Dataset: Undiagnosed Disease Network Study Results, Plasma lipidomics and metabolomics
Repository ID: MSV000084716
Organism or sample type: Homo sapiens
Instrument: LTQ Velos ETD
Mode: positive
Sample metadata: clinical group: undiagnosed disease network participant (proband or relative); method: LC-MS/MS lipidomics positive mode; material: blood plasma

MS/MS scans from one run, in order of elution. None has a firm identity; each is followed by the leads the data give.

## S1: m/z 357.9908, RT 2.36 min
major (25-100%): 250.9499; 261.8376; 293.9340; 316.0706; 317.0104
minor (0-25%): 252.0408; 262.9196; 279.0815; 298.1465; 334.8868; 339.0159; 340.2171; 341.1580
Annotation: Probably not a sample metabolite as such: iron adduct ion, FeC16H13NO3Cl+. This scan alone may not settle the call. Confidence 0.79.

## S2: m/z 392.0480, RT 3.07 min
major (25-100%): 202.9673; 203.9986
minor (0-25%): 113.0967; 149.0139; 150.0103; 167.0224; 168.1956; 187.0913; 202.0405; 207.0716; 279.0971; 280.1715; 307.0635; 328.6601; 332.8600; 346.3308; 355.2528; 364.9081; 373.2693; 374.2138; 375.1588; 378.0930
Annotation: Low-mass fragments fit 113.0967 C7H13O+.

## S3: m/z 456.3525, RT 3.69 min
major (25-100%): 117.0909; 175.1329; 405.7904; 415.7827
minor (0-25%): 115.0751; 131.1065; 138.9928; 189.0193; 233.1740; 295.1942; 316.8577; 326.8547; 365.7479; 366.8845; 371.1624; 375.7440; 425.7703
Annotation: Low-mass fragments fit 131.1065 C7H15O2+, 117.0909 C6H13O2+, 115.0751 C6H11O2+.

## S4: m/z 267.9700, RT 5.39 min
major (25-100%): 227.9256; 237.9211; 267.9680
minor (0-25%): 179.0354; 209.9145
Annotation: Reads as inorganic or metal-containing ion. Confidence 0.80.

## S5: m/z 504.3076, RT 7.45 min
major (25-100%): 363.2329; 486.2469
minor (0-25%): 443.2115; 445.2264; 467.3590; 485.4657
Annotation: The ion is C25H47NO7P+. This scan alone may not settle the call. Much of the strong signal is not assigned to this ion.

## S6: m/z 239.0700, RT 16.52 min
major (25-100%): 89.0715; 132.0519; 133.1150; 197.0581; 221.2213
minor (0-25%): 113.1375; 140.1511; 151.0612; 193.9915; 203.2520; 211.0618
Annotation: Low-mass fragments fit 151.0612 C6H7N4O+, 89.0715 C3H9N2O+.

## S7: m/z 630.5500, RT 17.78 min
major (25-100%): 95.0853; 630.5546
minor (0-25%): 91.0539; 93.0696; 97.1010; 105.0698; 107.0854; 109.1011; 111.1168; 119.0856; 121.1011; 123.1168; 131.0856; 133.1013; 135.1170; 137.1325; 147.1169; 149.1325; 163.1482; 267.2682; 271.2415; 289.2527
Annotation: Low-mass fragments fit 163.1482 C12H19+, 149.1325 C11H17+, 147.1169 C11H15+, 137.1325 C10H17+, 135.1170 C10H15+, 133.1013 C10H13+, 131.0856 C10H11+, 123.1168 C9H15+, 121.1011 C9H13+, 119.0856 C9H11+, 111.1168 C8H15+, 109.1011 C8H13+, 107.0854 C8H11+, 105.0698 C8H9+, 97.1010 C7H13+, 95.0853 C7H11+, 93.0696 C7H9+, 91.0539 C7H7+. Often a marker: 91.0539 (benzyl or tropylium); isomers are possible.

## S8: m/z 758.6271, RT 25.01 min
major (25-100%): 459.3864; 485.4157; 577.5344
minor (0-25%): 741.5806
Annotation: The ion is C47H84NO6+. This scan alone may not settle the call.

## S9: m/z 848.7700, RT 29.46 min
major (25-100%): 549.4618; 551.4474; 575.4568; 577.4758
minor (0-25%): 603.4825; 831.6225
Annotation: Tentative composition C53H102NO6+. This scan alone may not settle the call. Much of the strong signal is not assigned to this ion.
